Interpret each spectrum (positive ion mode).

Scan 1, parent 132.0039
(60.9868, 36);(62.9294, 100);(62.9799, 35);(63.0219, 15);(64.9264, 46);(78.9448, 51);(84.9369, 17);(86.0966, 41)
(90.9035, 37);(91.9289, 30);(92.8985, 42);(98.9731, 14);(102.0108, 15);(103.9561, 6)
Reads as inorganic or metal-containing ion. Retention 23.0 min.

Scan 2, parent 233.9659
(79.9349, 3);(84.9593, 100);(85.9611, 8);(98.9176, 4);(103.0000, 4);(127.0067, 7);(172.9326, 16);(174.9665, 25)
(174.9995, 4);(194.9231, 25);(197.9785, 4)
Reads as inorganic or metal-containing ion. Retention 23.0 min.

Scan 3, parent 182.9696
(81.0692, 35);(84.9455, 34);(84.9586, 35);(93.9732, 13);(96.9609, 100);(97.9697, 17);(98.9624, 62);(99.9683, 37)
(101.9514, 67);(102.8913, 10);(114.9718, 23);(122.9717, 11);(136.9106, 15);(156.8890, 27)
Reads as inorganic or metal-containing ion. Retention 23.1 min.

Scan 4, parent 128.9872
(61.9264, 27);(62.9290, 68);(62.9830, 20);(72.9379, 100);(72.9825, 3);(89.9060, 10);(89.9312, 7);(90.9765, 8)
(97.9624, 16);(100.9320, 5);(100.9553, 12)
Reads as inorganic or metal-containing ion. Retention 23.2 min.

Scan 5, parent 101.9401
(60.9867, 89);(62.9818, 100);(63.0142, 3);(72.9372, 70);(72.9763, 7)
Reads as inorganic or metal-containing ion. Retention 23.2 min.

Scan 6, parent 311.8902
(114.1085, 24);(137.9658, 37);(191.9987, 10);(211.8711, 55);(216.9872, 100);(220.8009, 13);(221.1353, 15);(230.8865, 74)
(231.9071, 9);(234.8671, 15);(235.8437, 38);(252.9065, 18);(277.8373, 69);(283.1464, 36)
Reads as inorganic or metal-containing ion. Retention 23.2 min.

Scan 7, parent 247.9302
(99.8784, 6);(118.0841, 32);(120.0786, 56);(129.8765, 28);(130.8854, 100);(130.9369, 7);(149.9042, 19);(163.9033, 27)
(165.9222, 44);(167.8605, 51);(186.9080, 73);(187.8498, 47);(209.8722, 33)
Reads as inorganic or metal-containing ion. Retention 23.3 min.

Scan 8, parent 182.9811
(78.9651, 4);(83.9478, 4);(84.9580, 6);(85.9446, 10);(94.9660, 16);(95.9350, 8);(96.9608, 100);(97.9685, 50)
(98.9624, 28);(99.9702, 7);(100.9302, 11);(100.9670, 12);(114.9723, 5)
Reads as inorganic or metal-containing ion. Retention 23.3 min.

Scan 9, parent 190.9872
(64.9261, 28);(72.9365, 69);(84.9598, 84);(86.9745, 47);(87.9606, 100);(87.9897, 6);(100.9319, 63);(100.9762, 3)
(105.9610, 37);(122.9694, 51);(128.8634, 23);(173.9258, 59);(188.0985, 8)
Reads as inorganic or metal-containing ion. Retention 23.3 min.

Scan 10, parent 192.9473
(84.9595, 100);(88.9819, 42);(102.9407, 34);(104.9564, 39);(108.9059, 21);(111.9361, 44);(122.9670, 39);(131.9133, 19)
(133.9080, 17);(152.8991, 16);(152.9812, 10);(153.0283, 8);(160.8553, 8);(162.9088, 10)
Reads as inorganic or metal-containing ion. Retention 23.3 min.

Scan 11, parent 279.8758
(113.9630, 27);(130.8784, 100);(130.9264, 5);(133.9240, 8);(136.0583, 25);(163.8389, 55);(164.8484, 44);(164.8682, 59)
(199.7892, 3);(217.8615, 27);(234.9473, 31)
Reads as inorganic or metal-containing ion. Retention 23.3 min.

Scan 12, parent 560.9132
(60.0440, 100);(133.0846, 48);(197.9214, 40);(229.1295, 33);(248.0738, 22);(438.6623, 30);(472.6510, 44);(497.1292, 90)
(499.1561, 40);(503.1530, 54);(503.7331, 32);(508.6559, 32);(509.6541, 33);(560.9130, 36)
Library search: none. No formula scored well. By mass alone: 60.0440 C2H6NO+. Retention 23.4 min.

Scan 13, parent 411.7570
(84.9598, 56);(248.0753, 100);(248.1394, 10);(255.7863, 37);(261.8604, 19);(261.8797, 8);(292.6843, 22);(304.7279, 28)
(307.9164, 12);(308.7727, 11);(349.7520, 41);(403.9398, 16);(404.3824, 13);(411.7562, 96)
Reads as inorganic or metal-containing ion. Retention 23.4 min.

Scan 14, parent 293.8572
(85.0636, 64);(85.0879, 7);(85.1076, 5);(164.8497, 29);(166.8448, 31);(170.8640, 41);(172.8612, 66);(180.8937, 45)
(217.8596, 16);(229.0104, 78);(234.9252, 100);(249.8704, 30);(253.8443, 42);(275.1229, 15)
Reads as inorganic or metal-containing ion. Retention 23.4 min.

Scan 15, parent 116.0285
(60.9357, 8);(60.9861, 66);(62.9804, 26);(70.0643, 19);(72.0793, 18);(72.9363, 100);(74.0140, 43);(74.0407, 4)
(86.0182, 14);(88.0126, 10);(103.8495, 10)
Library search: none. No formula scored well. Mass differences fit CH2O to 86.0182. Retention 23.5 min.

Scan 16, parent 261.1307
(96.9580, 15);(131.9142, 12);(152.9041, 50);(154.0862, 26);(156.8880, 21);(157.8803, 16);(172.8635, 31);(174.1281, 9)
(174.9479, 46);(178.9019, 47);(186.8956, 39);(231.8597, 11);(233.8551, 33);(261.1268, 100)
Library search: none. No formula scored well. By mass alone: 154.0862 C8H12NO2+. Retention 23.6 min.

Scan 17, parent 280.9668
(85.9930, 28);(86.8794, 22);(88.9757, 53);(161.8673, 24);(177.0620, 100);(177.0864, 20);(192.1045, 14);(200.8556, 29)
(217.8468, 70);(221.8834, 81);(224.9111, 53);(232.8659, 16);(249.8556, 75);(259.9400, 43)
Reads as inorganic or metal-containing ion. Retention 23.7 min.

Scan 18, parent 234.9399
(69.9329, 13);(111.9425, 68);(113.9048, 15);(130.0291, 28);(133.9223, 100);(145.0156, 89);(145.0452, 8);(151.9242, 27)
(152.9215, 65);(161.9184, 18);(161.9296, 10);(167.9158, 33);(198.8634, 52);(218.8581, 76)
Reads as inorganic or metal-containing ion. Retention 23.8 min.

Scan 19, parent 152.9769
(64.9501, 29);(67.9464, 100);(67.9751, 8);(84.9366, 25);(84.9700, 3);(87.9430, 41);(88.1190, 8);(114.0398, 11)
Reads as inorganic or metal-containing ion. Retention 23.8 min.

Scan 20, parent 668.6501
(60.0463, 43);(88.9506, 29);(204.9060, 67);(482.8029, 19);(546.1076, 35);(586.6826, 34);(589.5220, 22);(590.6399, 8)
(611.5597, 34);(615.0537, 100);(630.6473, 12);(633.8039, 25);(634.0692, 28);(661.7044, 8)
Reads as inorganic or metal-containing ion. Retention 23.8 min.

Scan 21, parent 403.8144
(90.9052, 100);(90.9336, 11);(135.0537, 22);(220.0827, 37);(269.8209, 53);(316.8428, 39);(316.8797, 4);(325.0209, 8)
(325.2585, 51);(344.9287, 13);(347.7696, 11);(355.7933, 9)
Reads as inorganic or metal-containing ion. Retention 23.9 min.

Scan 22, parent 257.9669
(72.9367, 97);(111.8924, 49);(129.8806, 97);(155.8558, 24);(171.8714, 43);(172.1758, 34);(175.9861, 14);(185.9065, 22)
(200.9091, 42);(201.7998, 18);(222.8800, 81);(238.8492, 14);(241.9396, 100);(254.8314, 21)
Reads as inorganic or metal-containing ion. Retention 24.0 min.

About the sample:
Organism or sample type: Homo sapiens
Acquired on: 6540 Q-TOF LC/MS
Study design: Human MAIT cells from healthy donors were stimulated for 16 h with cytokines (IL-12/IL-18), anti-CD3/CD28 antibodies or both, and compared with unstimulated cells. The study asks how TCR-dependent and TCR-independent stimulation change the intracellular metabolome.
Run details: material: MAIT cells (CD161+ TCR Va7.2+), intracellular extract; time: 16 h; treatment: unstimulated control
Study: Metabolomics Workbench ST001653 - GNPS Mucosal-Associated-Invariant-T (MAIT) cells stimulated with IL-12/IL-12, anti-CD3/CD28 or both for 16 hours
